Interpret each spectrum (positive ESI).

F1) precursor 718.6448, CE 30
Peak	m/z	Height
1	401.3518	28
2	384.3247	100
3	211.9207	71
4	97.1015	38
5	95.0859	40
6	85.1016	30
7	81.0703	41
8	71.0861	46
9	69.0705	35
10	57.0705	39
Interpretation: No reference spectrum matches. No confident formula. The spectrum may be mixed. tR 1367 s.

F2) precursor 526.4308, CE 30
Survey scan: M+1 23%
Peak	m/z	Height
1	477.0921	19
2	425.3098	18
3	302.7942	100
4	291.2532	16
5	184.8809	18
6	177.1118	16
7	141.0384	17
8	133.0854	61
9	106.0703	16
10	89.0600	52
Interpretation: Best ion formula, uncertain: C27H60NO8+. The call may need more than this one scan. Some main peaks are unassigned, so the spectrum may be mixed. tR 1374 s.

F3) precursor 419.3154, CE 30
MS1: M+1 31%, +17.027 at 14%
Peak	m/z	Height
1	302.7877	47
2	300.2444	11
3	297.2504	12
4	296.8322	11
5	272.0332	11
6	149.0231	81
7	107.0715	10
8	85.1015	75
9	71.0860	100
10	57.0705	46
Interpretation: C26H43O4+; most likely C26H42O4 as [M+H]+. No structure assigned. Class: Benzene and substituted derivatives. (p = 0.94). tR 1367 s.
Possible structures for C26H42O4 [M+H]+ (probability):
  Diisononyl phthalate, CC(C)CCCCCCOC(=O)c1ccccc1C(=O)OCCCCCCC(C)C 0.30
  Bis(3,5,5-trimethylhexyl) phthalate, CC(CCOC(=O)c1ccccc1C(=O)OCCC(C)CC(C)(C)C)CC(C)(C)C 0.05
  bis(2,4-dimethylheptyl) benzene-1,2-dicarboxylate, CCCC(C)CC(C)COC(=O)c1ccccc1C(=O)OCC(C)CC(C)CCC 0.03
  not listed 0.62
Peak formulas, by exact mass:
  57.0705 C4H9+
  71.0860 C5H11+
  85.1015 C6H13+
  107.0715 C4H11O3+
  149.0231 C8H5O3+

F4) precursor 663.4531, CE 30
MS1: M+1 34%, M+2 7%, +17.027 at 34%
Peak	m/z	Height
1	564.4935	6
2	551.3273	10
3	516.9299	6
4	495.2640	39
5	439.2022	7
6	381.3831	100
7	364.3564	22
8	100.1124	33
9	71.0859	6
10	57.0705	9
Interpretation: C42H64O4P+; most likely C42H63O4P as [M+H]+. No structure assigned. tR 1363 s.

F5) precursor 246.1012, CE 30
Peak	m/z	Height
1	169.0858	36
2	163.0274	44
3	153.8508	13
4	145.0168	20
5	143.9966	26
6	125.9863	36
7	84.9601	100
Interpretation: Reads as calcium adduct ion (CaC9H20NO4+). (p = 0.51) The spectrum may be mixed. tR 1365 s.

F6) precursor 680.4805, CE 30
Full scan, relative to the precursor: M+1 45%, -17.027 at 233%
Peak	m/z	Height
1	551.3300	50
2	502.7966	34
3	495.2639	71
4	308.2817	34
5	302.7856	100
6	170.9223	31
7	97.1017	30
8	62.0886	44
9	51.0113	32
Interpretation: Best ion formula, uncertain: C42H67NO4P+. This ion alone may not settle the call. Some main peaks are unassigned, so the spectrum may be mixed. tR 1371 s.

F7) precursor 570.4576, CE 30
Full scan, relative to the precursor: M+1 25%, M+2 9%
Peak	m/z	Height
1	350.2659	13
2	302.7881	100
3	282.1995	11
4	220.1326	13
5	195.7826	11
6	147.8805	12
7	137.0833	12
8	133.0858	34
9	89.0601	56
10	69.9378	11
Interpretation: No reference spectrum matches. No confident formula. tR 1361 s.

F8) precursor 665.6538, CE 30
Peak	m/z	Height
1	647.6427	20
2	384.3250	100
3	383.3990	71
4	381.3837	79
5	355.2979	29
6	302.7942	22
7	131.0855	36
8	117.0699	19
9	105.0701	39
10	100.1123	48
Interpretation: C42H85N2O3+; most likely C42H84N2O3 as [M+H]+. No structure assigned. (p = 0.76) The spectrum may be mixed. tR 1370 s.
Possible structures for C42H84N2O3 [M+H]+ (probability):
  CCCCCCCCCCCCCCCCCC(=O)NCCCCCCNC(=O)CCCCCCCCCCC(O)CCCCCC (in silico) 0.11
  not listed 0.89
Peak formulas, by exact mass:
  100.1123 C6H14N+
  105.0701 C8H9+
  117.0699 C9H9+
  131.0855 C10H11+
  381.3837 C24H49N2O+

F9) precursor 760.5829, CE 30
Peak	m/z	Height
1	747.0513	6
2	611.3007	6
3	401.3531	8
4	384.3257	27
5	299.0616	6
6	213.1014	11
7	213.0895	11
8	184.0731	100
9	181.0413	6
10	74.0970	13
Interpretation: C42H83NO8P+; most likely C42H82NO8P as [M+H]+. No structure assigned. (p = 0.74) The spectrum may be mixed. tR 1368 s.
Peak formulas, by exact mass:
  74.0970 C4H12N+
  184.0731 C5H15NO4P+
  213.0895 C7H18O5P+

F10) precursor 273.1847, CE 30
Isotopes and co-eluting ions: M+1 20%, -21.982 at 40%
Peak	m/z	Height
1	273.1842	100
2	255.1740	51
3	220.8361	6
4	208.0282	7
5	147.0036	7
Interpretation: Best ion formula, uncertain: C18H25O2+. (p = 0.89). tR 1364 s.
Peak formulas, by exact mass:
  255.1740 C18H23O+ (loss of H2O)
  273.1842 C18H25O2+ precursor

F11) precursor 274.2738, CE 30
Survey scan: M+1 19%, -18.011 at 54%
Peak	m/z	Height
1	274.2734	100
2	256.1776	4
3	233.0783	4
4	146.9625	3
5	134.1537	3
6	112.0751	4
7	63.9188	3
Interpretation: Best ion formula, uncertain: C16H36NO2+. tR 1364 s.

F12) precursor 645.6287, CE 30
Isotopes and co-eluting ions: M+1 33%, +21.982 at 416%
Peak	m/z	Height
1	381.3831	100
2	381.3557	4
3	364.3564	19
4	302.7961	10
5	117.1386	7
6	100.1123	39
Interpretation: The ion is C42H81N2O2+. tR 1371 s.

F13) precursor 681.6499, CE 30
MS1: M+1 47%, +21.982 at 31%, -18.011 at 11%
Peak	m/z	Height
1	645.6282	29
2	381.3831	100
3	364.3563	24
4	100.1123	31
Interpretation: The ion is C42H85N2O4+. tR 1371 s.

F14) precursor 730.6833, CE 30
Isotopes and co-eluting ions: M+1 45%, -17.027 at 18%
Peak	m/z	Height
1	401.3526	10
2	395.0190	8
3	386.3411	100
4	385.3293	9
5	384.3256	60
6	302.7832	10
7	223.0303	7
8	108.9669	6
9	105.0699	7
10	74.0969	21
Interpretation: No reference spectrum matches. No confident formula. tR 1364 s.

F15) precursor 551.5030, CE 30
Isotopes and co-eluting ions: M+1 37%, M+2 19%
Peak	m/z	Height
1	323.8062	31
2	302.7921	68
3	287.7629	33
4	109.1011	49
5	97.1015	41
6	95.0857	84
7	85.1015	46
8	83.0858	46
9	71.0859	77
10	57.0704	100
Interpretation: Best ion formula, uncertain: C35H67O4+. tR 1369 s.
Peak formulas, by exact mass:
  57.0704 C4H9+
  71.0859 C5H11+
  83.0858 C6H11+
  85.1015 C6H13+
  95.0857 C7H11+
  97.1015 C7H13+
  109.1011 C8H13+

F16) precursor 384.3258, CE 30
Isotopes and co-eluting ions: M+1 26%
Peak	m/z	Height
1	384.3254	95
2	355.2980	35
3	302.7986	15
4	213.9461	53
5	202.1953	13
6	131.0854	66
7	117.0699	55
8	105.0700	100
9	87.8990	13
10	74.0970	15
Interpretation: Best ion formula, uncertain: C26H42NO+. May be an in-source fragment. (p = 0.71). tR 1365 s.
Peak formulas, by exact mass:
  74.0970 C4H12N+
  105.0700 C8H9+
  117.0699 C9H9+
  131.0854 C10H11+
  384.3254 C26H42NO+ precursor

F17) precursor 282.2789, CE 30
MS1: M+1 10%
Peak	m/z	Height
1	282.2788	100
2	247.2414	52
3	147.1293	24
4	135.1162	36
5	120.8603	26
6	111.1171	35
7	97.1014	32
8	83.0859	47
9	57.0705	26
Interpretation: The ion is C18H36NO+. (p = 0.99). tR 1366 s.
Peak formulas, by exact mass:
  57.0705 C4H9+
  83.0859 C6H11+
  97.1014 C7H13+
  111.1171 C8H15+
  135.1162 C10H15+
  282.2788 C18H36NO+ precursor

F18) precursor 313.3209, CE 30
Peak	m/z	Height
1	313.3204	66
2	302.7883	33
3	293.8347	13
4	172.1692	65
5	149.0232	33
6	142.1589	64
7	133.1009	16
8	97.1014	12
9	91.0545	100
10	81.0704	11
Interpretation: Best ion formula, uncertain: C19H41N2O+. (p = 0.62) The spectrum may be mixed. tR 1367 s.
Peak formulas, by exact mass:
  81.0704 C6H9+
  91.0545 C7H7+
  97.1014 C7H13+
  133.1009 C10H13+
  142.1589 C9H20N+
  172.1692 C10H22NO+
  313.3204 C19H41N2O+ precursor

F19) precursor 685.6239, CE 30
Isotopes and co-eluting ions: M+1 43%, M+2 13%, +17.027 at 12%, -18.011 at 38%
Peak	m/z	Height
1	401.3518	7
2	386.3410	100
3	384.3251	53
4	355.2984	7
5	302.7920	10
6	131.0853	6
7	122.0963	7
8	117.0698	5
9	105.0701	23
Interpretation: Best ion formula, uncertain: C44H81N2O3+. tR 1365 s.

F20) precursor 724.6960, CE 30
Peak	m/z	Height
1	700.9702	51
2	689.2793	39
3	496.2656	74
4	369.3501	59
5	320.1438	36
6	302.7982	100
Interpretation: Best ion formula, uncertain: C49H90NO2+. The spectrum may be mixed. tR 1373 s.

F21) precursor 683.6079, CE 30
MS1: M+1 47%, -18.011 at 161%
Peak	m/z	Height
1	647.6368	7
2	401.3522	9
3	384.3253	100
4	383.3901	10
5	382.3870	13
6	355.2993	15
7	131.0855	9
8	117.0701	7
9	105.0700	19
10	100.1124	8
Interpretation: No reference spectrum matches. Ranked ion formulas (unconfirmed): C42H84O4P+ 0.18. tR 1368 s.

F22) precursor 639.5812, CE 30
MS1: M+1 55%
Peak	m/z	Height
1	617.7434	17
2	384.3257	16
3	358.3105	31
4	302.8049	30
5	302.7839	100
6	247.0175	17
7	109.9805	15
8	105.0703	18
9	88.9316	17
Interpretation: Likely inorganic or metal-containing ion. (p = 0.65). tR 1367 s.

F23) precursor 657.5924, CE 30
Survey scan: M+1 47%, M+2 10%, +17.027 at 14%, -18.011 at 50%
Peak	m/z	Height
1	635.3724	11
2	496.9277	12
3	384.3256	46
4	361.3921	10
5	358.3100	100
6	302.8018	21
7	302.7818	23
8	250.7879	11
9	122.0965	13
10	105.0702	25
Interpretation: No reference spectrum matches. No confident formula. tR 1364 s.

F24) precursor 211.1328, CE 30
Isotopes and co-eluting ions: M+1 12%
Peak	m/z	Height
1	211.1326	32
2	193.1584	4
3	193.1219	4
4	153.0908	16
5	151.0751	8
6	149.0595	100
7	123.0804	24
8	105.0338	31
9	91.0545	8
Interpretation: C12H19O3+; most likely C12H18O3 as [M+H]+. No structure assigned. (p = 0.89). tR 1371 s.
Peak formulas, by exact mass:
  91.0545 C7H7+
  105.0338 C7H5O+
  123.0804 C8H11O+ (loss of C4H8O2)
  149.0595 C9H9O2+ (loss of C3H10O)
  151.0751 C9H11O2+ (loss of C3H8O)
  153.0908 C9H13O2+ (loss of C3H6O)
  193.1219 C12H17O2+ (loss of H2O)
  211.1326 C12H19O3+ precursor

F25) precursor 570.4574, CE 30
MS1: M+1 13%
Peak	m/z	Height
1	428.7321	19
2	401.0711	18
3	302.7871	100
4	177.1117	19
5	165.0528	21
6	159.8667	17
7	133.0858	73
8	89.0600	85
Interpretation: Best ion formula, uncertain: C29H64NO9+. The call may need more than this one scan. (p = 0.67). tR 1372 s.
Peak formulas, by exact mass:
  89.0600 C4H9O2+
  133.0858 C6H13O3+
  177.1117 C8H17O4+

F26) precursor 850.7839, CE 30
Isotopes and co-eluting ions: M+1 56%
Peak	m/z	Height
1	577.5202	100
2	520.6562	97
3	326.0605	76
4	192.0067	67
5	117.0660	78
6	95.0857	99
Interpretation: Best ion formula, uncertain: C53H104NO6+. tR 1367 s.

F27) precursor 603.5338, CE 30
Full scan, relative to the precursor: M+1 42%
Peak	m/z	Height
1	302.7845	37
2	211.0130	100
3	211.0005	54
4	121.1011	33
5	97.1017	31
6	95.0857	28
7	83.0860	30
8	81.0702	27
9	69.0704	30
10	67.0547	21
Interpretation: The ion is C39H71O4+. tR 1370 s.

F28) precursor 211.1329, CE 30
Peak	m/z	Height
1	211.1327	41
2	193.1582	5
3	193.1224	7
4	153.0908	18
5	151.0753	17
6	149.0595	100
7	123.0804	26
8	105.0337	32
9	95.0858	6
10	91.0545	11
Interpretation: C12H19O3+; most likely C12H18O3 as [M+H]+. No structure assigned. (p = 0.88) The spectrum may be mixed. tR 1361 s.
Peak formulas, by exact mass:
  91.0545 C7H7+
  95.0858 C7H11+
  105.0337 C7H5O+
  123.0804 C8H11O+ (loss of C4H8O2)
  149.0595 C9H9O2+ (loss of C3H10O)
  151.0753 C9H11O2+ (loss of C3H8O)
  153.0908 C9H13O2+ (loss of C3H6O)
  193.1224 C12H17O2+ (loss of H2O)
  211.1327 C12H19O3+ precursor

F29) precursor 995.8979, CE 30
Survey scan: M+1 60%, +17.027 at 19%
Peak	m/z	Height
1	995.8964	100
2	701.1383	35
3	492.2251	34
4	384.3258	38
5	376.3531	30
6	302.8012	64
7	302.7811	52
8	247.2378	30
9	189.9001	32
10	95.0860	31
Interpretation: The ion is C63H120NaO6+. This ion alone may not settle the call. tR 1369 s.

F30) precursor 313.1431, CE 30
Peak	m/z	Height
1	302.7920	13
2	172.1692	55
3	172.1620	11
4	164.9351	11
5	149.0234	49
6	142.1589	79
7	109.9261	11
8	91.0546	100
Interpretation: Tentatively Benzyl butyl phthalate, CCCCOC(=O)c1ccccc1C(=O)OCc1ccccc1 or a related isomer (C19H20O4, [M+H]+). The spectrum may be mixed. tR 1362 s.

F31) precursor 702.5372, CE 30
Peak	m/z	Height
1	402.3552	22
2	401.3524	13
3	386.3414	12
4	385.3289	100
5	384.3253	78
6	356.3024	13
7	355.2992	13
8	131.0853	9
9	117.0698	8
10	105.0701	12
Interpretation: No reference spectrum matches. No confident formula. The spectrum may be mixed. tR 1369 s.

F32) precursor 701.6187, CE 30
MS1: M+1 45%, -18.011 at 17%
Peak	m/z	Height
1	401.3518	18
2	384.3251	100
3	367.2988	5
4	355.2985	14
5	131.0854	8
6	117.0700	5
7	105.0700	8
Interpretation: Best ion formula, uncertain: C44H81N2O4+. Class: Fatty Acyls. (p = 0.67). tR 1368 s.
Possible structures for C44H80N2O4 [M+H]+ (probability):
  CCCCCCC(O)CCCCCCCCCCC(=O)NCc1cccc(CNC(=O)CCCCCCCCCCC(O)CCCCCC)c1 0.51
  not listed 0.49
Peak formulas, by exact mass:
  105.0700 C8H9+
  117.0700 C9H9+
  131.0854 C10H11+

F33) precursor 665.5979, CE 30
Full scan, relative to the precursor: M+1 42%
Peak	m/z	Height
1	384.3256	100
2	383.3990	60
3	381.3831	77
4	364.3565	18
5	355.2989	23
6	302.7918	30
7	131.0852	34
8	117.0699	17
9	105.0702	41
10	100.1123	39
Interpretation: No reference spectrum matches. No confident formula. tR 1371 s.

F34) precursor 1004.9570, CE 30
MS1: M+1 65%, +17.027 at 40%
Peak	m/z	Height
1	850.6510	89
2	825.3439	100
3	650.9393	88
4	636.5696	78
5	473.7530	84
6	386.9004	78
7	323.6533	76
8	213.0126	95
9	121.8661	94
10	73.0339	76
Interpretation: Best ion formula, uncertain: C64H126NO6+. This scan alone may not settle the call. Some main peaks are unassigned, so the spectrum may be mixed. tR 1374 s.

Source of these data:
Mass spectrometer: Thermo Q Exactive HF-X Orbitrap
Preparation in this study: Cells treated 24 h, MTBE/methanol lipid extraction with SPLASH LIPIDOMIX internal standard; reversed phase C30 LC, Q Exactive HF-X, polarity switching, MS 200-1400 m/z.
Method: data-dependent MS2, positive mode
Run type: pooled QC
Sample: chromatography: Reversed phase; Thermo Accucore C30 (150 x 2.1mm,2.6um); material: Hep3B Cells
Study: Hep3B PNPLA3 wild type and PNPLA3(I148M) lipidomics
Accession: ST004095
